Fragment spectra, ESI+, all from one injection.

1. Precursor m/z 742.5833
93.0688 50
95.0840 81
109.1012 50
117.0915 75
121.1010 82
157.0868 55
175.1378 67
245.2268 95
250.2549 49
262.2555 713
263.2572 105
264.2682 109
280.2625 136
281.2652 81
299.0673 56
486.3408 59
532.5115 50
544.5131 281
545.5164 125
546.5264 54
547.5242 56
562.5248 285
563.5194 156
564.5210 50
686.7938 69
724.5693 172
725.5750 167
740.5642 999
The ion is C42H80NO9+. Retention 8.9 min.

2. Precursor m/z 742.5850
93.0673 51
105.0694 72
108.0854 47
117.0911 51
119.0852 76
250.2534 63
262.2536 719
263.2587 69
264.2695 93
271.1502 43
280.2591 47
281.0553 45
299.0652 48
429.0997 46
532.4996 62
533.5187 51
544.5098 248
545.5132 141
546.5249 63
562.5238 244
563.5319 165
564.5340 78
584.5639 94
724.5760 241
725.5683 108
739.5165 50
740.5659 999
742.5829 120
The ion is C42H80NO9+. Retention 8.9 min.

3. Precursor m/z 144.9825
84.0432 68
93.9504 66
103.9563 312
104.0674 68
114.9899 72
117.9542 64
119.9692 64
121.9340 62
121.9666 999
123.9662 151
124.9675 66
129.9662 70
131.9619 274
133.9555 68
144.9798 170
Reads as inorganic or metal-containing ion. Retention 8.9 min.

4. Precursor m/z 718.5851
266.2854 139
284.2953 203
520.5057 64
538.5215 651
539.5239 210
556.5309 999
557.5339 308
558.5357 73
A weak lead: HexCer 34:0;O3, C40H79NO9, [M+H]+. Retention 8.9 min.
Annotated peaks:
  m/z 266.2854 C18H36N+
  m/z 284.2953 C18H38NO+
  m/z 538.5215 C34H68NO3+ loss of C6H12O6
  m/z 556.5309 C34H70NO4+ loss of C6H10O5

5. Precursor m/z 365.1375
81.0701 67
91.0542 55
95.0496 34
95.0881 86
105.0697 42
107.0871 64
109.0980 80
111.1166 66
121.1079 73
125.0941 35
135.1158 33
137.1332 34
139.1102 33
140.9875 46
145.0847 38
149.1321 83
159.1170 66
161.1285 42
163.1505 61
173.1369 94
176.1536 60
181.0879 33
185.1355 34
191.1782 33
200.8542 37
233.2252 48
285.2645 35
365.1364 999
Small ions: 161.1285 C7H17N2O2+, 159.1170 C12H15+, 149.1321 C11H17+, 137.1332 C10H17+, 111.1166 C8H15+, 105.0697 C8H9+, 95.0496 C6H7O+, 91.0542 C7H7+, 81.0701 C6H9+. Possible markers: 91.0542 (benzyl or tropylium). Formula: undetermined. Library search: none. Retention 8.9 min.

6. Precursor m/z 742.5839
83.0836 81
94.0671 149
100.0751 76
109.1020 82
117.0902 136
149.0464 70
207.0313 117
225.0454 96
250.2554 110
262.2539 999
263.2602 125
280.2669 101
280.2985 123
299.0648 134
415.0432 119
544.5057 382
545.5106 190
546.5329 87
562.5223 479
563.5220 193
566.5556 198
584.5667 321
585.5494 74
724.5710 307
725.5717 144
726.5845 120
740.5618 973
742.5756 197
The ion is C42H80NO9+. This scan alone may not settle the call. Retention 8.9 min.

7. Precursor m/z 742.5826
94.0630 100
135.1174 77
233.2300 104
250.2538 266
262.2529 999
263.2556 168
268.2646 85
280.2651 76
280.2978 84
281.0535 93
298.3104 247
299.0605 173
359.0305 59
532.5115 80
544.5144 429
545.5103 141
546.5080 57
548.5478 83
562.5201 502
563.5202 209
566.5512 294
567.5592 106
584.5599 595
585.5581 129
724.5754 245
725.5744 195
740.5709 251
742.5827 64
Ion C42H80NO9+, likely [M+H]+ of C42H79NO9; structure open. Likely class: Sphingolipids. Retention 8.9 min.
Annotated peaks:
  m/z 135.1174 C10H15+
  m/z 250.2538 C17H32N+
  m/z 262.2529 C18H32N+
  m/z 268.2646 C17H34NO+
  m/z 298.3104 C19H40NO+
  m/z 532.5115 C35H66NO2+
  m/z 545.5103 C40H65+ loss of C2H15NO9
  m/z 546.5080 C32H68NO5+ loss of C10H12O4
  m/z 562.5201 C36H68NO3+ loss of C6H12O6
  m/z 563.5202 C40H67O+ loss of C2H13NO8
  m/z 566.5512 C36H72NO3+ loss of C6H8O6
  m/z 584.5599 C36H74NO4+ loss of C6H6O5
  m/z 724.5754 C42H78NO8+ loss of H2O
  m/z 742.5827 precursor

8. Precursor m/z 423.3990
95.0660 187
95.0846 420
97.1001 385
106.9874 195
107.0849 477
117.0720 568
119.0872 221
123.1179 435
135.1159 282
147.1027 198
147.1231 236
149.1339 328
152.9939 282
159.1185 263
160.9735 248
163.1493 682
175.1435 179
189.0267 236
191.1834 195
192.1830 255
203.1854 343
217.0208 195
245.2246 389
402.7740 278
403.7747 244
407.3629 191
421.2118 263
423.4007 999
Ion formula probably C31H51+. This scan alone may not settle the call. Some main peaks are unassigned, so the spectrum may be mixed. Retention 8.9 min.

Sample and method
Source: Homo sapiens
Mass spectrometer: maXis
Study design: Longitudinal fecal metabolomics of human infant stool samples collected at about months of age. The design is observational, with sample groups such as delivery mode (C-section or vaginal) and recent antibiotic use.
Extract: 90% EtOH
Treatment: antibiotic use within <6 months
Material: stool
Clinical group: vaginal birth
Study: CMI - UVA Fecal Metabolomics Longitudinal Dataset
